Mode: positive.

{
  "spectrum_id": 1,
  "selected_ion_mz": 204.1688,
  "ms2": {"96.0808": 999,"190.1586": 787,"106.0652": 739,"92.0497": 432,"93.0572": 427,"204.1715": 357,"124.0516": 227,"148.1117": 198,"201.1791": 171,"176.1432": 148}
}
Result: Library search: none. Formula: undetermined. Retention time: 513 s.

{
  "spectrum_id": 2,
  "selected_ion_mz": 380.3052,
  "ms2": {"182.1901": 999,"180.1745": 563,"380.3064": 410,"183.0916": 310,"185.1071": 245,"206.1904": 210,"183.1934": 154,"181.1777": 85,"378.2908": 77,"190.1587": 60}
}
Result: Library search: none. Formula candidates: C25H38N3+ 0.14. Retention time: 513 s.

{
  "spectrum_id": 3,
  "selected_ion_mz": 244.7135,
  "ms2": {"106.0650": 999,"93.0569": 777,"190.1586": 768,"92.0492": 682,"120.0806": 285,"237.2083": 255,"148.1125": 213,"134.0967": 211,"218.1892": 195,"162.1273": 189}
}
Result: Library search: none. Formula: undetermined. Retention time: 516 s.

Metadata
Source: Xestospongia (sponge)
Study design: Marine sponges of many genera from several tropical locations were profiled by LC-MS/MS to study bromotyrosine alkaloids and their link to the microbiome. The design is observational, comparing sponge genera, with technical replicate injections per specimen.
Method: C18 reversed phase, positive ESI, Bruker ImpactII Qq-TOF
Extract: dichloromethane-methanol (1:1)
Setting: Solomon Islands
Material: frozen sponge tissue
Data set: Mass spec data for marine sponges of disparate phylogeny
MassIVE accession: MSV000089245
